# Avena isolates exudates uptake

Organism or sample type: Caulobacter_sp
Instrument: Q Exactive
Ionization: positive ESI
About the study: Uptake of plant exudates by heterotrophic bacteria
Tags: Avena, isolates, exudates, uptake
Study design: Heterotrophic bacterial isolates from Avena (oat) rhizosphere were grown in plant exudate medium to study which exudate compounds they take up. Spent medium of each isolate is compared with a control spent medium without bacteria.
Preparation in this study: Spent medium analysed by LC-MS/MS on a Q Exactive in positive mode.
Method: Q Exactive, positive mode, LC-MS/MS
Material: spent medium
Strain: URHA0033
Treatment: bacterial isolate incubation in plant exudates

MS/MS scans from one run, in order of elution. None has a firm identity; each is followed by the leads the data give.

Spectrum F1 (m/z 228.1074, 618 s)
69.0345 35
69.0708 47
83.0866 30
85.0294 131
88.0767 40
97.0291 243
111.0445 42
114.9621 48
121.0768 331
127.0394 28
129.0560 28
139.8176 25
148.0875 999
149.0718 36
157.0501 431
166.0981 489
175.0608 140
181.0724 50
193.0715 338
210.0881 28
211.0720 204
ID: By mass alone: 97.0291 C5H5O2+, 85.0294 C4H5O2+. No formula scored well. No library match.

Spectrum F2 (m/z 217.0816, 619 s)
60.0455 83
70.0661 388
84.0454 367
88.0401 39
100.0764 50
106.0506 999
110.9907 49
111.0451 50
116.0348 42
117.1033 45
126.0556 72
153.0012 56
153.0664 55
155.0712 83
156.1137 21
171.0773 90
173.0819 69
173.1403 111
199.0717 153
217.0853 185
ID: By mass alone: 171.0773 C7H11N2O3+, 153.0664 C7H9N2O2+, 126.0556 C6H8NO2+, 106.0506 C3H8NO3+, 100.0764 C5H10NO+, 84.0454 C4H6NO+. Often a marker: 84.0454 (glutamate or glutamine fragment); isomers are possible. No formula scored well. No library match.

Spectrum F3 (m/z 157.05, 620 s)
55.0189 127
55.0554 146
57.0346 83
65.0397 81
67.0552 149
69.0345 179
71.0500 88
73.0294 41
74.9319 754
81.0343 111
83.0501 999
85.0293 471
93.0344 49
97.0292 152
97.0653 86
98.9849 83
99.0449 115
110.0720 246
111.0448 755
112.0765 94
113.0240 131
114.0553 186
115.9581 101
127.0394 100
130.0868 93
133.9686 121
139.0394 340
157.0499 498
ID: By mass alone: 139.0394 C7H7O3+, 127.0394 C6H7O3+, 113.0240 C5H5O3+, 111.0448 C6H7O2+, 99.0449 C5H7O2+, 97.0653 C6H9O+, 97.0292 C5H5O2+, 85.0293 C4H5O2+, 83.0501 C5H7O+, 81.0343 C5H5O+, 71.0500 C4H7O+, 67.0552 C5H7+. No formula scored well. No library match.

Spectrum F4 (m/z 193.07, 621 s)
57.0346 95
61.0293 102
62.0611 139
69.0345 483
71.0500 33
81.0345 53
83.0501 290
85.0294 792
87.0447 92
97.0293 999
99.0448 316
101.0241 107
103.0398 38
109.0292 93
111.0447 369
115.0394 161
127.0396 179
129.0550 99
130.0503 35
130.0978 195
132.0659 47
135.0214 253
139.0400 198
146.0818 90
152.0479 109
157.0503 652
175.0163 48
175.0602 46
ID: By mass alone: 129.0550 C6H9O3+, 127.0396 C6H7O3+, 115.0394 C5H7O3+, 101.0241 C4H5O3+, 99.0448 C5H7O2+, 87.0447 C4H7O2+, 85.0294 C4H5O2+, 83.0501 C5H7O+, 81.0345 C5H5O+, 61.0293 C2H5O2+. No formula scored well. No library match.

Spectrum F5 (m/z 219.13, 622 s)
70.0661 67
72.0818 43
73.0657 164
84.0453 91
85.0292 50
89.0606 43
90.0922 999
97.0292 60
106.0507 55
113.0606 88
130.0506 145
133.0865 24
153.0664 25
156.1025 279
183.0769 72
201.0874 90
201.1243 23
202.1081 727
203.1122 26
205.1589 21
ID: By mass alone: 90.0922 C4H12NO+, 84.0453 C4H6NO+, 70.0661 C4H8N+. No formula scored well. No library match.

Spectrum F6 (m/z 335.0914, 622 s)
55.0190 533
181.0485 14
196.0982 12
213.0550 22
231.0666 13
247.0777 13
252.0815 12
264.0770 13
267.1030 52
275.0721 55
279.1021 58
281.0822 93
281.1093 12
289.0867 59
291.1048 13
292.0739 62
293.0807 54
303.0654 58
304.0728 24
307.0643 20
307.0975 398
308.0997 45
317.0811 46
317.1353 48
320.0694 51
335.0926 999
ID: No formula scored well. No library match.

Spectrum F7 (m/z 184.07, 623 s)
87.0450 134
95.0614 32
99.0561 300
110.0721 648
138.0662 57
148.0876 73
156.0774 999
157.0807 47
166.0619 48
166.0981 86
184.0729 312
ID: By mass alone: 138.0662 C6H8N3O+, 99.0561 C4H7N2O+, 87.0450 C4H7O2+. No formula scored well. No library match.

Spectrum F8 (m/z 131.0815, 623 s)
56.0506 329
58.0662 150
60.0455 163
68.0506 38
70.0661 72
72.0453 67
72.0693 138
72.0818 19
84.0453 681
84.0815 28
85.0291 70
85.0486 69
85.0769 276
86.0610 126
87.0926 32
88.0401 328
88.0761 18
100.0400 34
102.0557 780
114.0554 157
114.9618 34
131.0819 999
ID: By mass alone: 114.0554 C5H8NO2+, 102.0557 C4H8NO2+, 88.0401 C3H6NO2+, 86.0610 C4H8NO+, 85.0769 C4H9N2+, 85.0291 C4H5O2+, 84.0453 C4H6NO+, 72.0453 C3H6NO+, 70.0661 C4H8N+. Often a marker: 84.0453 (glutamate or glutamine fragment); isomers are possible. No formula scored well. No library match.

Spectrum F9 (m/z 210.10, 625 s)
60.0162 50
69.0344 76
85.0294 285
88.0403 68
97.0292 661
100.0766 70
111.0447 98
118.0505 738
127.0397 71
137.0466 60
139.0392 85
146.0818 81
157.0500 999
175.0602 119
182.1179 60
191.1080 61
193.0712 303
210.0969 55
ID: By mass alone: 146.0818 C6H12NO3+, 100.0766 C5H10NO+, 88.0403 C3H6NO2+. No formula scored well. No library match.

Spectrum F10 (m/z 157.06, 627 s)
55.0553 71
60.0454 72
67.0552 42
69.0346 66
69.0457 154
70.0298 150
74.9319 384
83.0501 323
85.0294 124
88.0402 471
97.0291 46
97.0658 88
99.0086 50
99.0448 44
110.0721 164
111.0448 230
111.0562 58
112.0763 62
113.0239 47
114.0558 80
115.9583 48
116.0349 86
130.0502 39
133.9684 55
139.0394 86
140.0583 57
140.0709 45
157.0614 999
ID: By mass alone: 130.0502 C5H8NO3+, 116.0349 C4H6NO3+, 114.0558 C5H8NO2+, 113.0239 C5H5O3+, 111.0562 C5H7N2O+, 111.0448 C6H7O2+, 99.0448 C5H7O2+, 99.0086 C4H3O3+, 97.0291 C5H5O2+, 88.0402 C3H6NO2+, 85.0294 C4H5O2+, 83.0501 C5H7O+, 69.0457 C3H5N2+. No formula scored well. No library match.

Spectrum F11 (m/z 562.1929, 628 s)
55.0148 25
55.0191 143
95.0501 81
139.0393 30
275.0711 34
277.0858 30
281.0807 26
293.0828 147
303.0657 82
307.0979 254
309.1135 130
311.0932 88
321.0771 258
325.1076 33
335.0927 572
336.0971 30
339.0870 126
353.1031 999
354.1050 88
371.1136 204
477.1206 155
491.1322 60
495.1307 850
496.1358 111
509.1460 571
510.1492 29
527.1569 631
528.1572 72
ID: By mass alone: 95.0501 C6H7O+. No formula scored well. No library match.

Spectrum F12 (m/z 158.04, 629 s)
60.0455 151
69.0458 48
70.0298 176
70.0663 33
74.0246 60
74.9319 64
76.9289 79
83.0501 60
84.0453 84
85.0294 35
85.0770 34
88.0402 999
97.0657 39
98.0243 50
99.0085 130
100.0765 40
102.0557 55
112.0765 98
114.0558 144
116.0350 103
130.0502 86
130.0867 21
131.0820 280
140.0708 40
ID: By mass alone: 84.0453 C4H6NO+, 83.0501 C5H7O+. No formula scored well. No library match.

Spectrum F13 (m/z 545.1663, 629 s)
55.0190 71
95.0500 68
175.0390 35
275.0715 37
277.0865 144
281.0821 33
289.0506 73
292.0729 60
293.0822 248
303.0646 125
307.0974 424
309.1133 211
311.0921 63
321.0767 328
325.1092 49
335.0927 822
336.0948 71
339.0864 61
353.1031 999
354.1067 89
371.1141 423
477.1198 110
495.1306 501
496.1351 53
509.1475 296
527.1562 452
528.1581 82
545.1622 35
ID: By mass alone: 95.0500 C6H7O+. No formula scored well. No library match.

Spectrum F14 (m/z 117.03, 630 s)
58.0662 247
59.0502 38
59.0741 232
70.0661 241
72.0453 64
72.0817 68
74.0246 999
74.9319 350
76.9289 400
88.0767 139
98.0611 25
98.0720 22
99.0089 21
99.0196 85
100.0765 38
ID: By mass alone: 99.0196 C3H3N2O2+, 74.0246 C2H4NO2+. No formula scored well. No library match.

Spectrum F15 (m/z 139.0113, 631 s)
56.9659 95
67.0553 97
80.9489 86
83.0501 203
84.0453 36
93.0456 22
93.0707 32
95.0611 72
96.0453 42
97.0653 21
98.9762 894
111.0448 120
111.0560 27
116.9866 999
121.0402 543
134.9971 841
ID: Reads as inorganic or metal-containing ion. Estimated probability 0.80.

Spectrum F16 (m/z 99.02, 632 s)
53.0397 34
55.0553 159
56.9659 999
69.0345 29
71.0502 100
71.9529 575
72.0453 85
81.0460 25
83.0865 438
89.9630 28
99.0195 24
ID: No formula scored well. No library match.

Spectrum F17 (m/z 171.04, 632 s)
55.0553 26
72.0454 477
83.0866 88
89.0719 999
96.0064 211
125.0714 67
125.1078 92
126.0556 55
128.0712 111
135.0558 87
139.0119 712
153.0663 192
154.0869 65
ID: No formula scored well. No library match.

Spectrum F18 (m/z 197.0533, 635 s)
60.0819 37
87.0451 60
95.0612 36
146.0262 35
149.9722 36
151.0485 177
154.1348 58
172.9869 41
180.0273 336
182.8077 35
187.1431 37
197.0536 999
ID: By mass alone: 95.0612 C5H7N2+. No formula scored well. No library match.

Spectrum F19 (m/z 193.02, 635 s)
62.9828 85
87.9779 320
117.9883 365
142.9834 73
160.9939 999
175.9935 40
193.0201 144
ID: Reads as inorganic or metal-containing ion. Estimated probability 0.80.
